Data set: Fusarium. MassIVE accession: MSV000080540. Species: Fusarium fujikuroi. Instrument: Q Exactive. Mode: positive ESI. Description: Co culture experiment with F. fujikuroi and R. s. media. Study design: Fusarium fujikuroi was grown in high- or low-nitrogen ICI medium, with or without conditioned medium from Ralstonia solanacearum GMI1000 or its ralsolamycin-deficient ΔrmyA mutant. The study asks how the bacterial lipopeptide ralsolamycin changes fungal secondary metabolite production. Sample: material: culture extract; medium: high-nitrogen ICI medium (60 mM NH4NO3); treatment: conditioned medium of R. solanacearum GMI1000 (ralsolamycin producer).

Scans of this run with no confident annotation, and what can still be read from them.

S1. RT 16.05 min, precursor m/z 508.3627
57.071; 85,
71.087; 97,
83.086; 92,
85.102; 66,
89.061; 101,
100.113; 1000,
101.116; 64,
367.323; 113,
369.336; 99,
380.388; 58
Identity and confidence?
Candidate ion formulas, none certain: C29H50NO6+ (77% of fragment height). Under C29H50NO6+: fragments: 369.336 C23H45O3+, 367.323 C23H43O3+, 100.113 C6H14N+, 85.102 C6H13+, 83.086 C6H11+, 71.087 C5H11+, 57.071 C4H9+. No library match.

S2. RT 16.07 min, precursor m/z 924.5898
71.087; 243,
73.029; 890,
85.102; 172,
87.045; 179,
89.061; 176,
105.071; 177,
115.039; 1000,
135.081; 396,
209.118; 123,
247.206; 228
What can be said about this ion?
Small ions: 135.081 C9H11O+, 115.039 C5H7O3+, 105.071 C8H9+, 89.061 C4H9O2+, 87.045 C4H7O2+, 85.102 C6H13+. Often a marker: 89.061 (polyethylene glycol unit); isomers are possible. No formula scored well. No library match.

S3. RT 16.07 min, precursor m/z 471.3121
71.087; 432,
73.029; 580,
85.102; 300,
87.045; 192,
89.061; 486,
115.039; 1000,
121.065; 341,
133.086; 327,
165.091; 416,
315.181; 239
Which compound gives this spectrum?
Small ions: 133.086 C6H13O3+, 121.065 C8H9O+, 115.039 C5H7O3+, 89.061 C4H9O2+, 87.045 C4H7O2+, 85.102 C6H13+. Often a marker: 133.086 (polyethylene glycol unit), 89.061 (polyethylene glycol unit); isomers are possible. No formula scored well. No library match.

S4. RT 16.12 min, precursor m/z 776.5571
67.055; 658 C5H7+,
79.055; 548 C6H7+,
81.071; 817 C6H9+,
91.055; 521 C7H7+,
93.071; 674 C7H9+,
95.086; 561 C7H11+,
184.074; 705 C5H15NO4P+,
294.315; 444 C20H40N+,
385.274; 1000,
392.291; 393
Annotation?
Tentative composition C45H79NO7P+. Class: Glycerophospholipids.

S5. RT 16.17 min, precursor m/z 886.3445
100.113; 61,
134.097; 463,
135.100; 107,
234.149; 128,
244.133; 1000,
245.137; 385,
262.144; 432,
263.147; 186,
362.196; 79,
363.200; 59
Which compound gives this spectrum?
Small ions: 134.097 C9H12N+, 100.113 C6H14N+. No formula scored well. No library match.

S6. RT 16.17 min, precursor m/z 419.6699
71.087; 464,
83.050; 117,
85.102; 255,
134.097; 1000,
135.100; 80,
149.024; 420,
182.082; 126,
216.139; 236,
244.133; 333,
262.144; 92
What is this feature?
Small ions: 134.097 C9H12N+, 85.102 C6H13+, 83.050 C5H7O+. No formula scored well. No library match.

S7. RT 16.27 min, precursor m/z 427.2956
69.071; 67 C5H9+,
71.087; 44 C5H11+,
81.071; 57 C6H9+,
89.061; 66,
95.086; 64 C7H11+,
121.065; 62 C8H9O+,
165.091; 49 C10H13O2+,
409.285; 1000 C26H37N2O2+ (loss of H2O),
410.288; 329,
427.295; 235 precursor
Which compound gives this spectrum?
Tentative composition C26H39N2O3+.

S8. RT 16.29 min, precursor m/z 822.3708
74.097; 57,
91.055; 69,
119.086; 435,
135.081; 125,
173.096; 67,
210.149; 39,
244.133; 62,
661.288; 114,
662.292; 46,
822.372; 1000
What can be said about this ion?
Small ions: 135.081 C9H11O+, 119.086 C9H11+, 91.055 C7H7+. Often a marker: 91.055 (benzyl or tropylium); isomers are possible. No formula scored well. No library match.

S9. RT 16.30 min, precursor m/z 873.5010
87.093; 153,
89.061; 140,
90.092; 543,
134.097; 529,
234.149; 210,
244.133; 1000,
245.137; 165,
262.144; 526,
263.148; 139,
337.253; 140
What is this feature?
Small ions: 134.097 C9H12N+, 90.092 C4H12NO+, 89.061 C4H9O2+, 87.093 C4H11N2+. No formula scored well. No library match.

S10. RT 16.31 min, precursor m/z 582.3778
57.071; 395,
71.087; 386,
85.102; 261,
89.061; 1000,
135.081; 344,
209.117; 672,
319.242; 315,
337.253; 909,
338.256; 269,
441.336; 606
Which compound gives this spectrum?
Small ions: 135.081 C9H11O+, 89.061 C4H9O2+, 85.102 C6H13+. Often a marker: 89.061 (polyethylene glycol unit); isomers are possible. No formula scored well. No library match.

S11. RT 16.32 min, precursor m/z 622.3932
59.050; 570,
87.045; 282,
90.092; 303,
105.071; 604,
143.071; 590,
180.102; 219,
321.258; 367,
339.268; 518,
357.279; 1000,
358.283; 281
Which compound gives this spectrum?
Small ions: 105.071 C8H9+, 90.092 C4H12NO+, 87.045 C4H7O2+. No formula scored well. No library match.

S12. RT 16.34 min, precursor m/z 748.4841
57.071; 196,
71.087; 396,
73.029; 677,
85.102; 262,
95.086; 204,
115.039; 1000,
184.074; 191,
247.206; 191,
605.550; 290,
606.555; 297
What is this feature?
Small ions: 115.039 C5H7O3+, 95.086 C7H11+, 85.102 C6H13+. No formula scored well. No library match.

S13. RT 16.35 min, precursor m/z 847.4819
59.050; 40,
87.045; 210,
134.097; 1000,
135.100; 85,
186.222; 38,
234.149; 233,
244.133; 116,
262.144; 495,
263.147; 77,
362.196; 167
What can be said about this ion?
Small ions: 134.097 C9H12N+, 87.045 C4H7O2+. No formula scored well. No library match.

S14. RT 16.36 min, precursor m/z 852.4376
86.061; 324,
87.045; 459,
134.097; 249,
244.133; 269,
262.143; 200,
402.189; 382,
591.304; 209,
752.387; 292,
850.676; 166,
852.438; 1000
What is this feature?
Small ions: 134.097 C9H12N+, 87.045 C4H7O2+, 86.061 C4H8NO+. No formula scored well. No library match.

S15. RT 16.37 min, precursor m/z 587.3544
87.046; 46,
89.062; 39,
101.062; 45,
105.071; 23,
427.281; 63,
428.287; 20,
499.339; 1000 C29H48NaO5+ (loss of C3H4O3),
500.343; 358,
501.346; 47
What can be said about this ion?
Tentative composition C32H52NaO8+.

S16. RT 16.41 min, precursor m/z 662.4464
71.087; 306 C5H11+,
73.029; 1000 C3H5O2+,
85.102; 189 C6H13+,
87.045; 133 C4H7O2+,
89.061; 287 C4H9O2+,
115.039; 326 C5H7O3+,
133.086; 164 C6H13O3+,
247.206; 229 C17H27O+,
291.232; 220 C19H31O2+,
495.266; 313
Annotation?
C34H64NO11+; most likely C34H60O11 as [M+NH4]+. No structure assigned.

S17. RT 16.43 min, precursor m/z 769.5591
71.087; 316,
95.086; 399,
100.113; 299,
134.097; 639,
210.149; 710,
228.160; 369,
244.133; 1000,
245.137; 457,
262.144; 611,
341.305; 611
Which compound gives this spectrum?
Small ions: 134.097 C9H12N+, 100.113 C6H14N+, 95.086 C7H11+. No formula scored well. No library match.

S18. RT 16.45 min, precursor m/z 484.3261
57.071; 239 C4H9+,
71.087; 415 C5H11+,
73.029; 374 C3H5O2+,
85.102; 255 C6H13+,
87.045; 201 C4H7O2+,
89.061; 310,
115.039; 1000 C5H7O3+,
121.065; 267 C8H9O+,
133.086; 125,
165.091; 264 C10H13O2+
What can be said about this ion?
C26H46NO7+; most likely C26H42O7 as [M+NH4]+. No structure assigned.

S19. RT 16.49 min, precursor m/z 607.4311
76.040; 251 C2H6NO2+,
89.061; 234,
146.118; 1000 C7H16NO2+,
201.164; 216 C15H21+,
228.159; 177 C12H22NO3+,
321.258; 365 C24H33+,
339.268; 541 C24H35O+,
340.272; 161,
484.379; 620 C31H50NO3+,
485.383; 224
Identity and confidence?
C34H59N2O7+; most likely C34H55NO7 as [M+NH4]+. No structure assigned. Class: Steroids and steroid derivatives.

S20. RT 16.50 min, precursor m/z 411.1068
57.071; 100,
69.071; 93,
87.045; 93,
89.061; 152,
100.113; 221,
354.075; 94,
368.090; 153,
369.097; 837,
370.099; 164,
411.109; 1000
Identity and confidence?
Mass differences fit C2H2O to 369.097. Small ions: 100.113 C6H14N+, 89.061 C4H9O2+, 87.045 C4H7O2+. Often a marker: 89.061 (polyethylene glycol unit); isomers are possible. No formula scored well. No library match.

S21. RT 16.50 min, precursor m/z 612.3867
57.071; 103 C4H9+,
59.050; 51 C3H7O+,
71.087; 130 C5H11+,
85.102; 93 C6H13+,
87.045; 82 C4H7O2+,
89.061; 234,
376.260; 44,
524.371; 1000 C31H51NNaO4+ (loss of C3H4O3),
525.375; 376,
526.379; 47
Identity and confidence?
C34H55NNaO7+; most likely C34H55NO7 as [M+Na]+. No structure assigned. Class: Steroids and steroid derivatives. Another ion of the same compound would help confirm this.

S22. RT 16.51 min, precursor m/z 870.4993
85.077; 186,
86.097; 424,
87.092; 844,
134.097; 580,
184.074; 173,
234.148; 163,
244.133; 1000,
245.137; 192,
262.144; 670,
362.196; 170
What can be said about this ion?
Small ions: 134.097 C9H12N+, 87.092 C4H11N2+, 86.097 C5H12N+, 85.077 C4H9N2+. No formula scored well. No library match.

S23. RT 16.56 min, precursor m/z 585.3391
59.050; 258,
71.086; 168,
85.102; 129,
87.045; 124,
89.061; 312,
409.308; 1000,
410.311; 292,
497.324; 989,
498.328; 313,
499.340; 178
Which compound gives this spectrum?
Mass differences fit C3H2O3 to 499.340, C6H8O6 to 409.308. Small ions: 89.061 C4H9O2+, 87.045 C4H7O2+, 85.102 C6H13+, 71.086 C5H11+. Often a marker: 89.061 (polyethylene glycol unit); isomers are possible. No formula scored well. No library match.

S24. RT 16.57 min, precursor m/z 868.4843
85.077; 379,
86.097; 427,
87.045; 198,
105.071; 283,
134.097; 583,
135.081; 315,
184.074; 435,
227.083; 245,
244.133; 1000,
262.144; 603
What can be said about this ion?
Small ions: 135.081 C9H11O+, 134.097 C9H12N+, 105.071 C8H9+, 87.045 C4H7O2+, 86.097 C5H12N+, 85.077 C4H9N2+. No formula scored well. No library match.

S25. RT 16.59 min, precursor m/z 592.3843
60.057; 192,
73.029; 114 C3H5O2+,
100.113; 383 C6H14N+,
109.102; 115 C8H13+,
309.327; 214,
310.311; 1000 C20H40NO+,
327.337; 233,
363.305; 189 C27H39+,
451.321; 140 C30H43O3+,
469.332; 119 C30H45O4+
Best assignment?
Tentative composition C33H54NO8+. The call may need more than this one scan.

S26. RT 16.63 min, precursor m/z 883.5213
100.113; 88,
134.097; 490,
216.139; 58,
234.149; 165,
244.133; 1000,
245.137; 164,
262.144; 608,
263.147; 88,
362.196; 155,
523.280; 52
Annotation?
Small ions: 134.097 C9H12N+, 100.113 C6H14N+. No formula scored well. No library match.

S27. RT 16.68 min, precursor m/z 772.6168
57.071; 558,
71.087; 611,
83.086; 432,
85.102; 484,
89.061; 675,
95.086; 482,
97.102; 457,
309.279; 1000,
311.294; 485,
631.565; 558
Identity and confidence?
Small ions: 97.102 C7H13+, 95.086 C7H11+, 89.061 C4H9O2+, 85.102 C6H13+, 83.086 C6H11+. Often a marker: 89.061 (polyethylene glycol unit); isomers are possible. No formula scored well. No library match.

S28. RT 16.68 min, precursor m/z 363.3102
57.071; 265 C4H9+,
71.087; 325 C5H11+,
85.102; 194 C6H13+,
89.061; 1000,
95.086; 62 C7H11+,
109.102; 64 C8H13+,
133.086; 275,
149.023; 61,
195.123; 67 C8H19O5+,
251.047; 98
Which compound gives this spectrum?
[M+H]+ of C20H42O5; probably 3,6,9,12-Tetraoxatetracosan-1-ol, CCCCCCCCCCCCOCCOCCOCCOCCO or a near isomer. Class: Organooxygen compounds.
Possible structures for C20H42O5 [M+H]+ (probability): 3,6,9,12-Tetraoxatetracosan-1-ol, CCCCCCCCCCCCOCCOCCOCCOCCO: 0.86 | something else: 0.14

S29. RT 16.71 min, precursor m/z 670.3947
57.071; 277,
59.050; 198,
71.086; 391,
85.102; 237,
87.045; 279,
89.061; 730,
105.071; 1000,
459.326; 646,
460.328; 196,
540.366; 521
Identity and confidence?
Small ions: 105.071 C8H9+, 89.061 C4H9O2+, 87.045 C4H7O2+, 85.102 C6H13+. Often a marker: 89.061 (polyethylene glycol unit); isomers are possible. Candidate ion formulas, none certain: C38H56NO9+ (73% of fragment height). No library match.

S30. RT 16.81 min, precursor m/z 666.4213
59.050; 791 C3H7O+,
87.045; 819 C4H7O2+,
89.061; 326,
100.113; 348 C6H14N+,
171.102; 1000 C9H15O3+,
319.242; 272 C24H31+,
337.252; 488,
496.269; 396 C26H40O9+•,
525.358; 657 C33H49O5+,
664.732; 488
Best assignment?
Tentative composition C36H60NO10+.
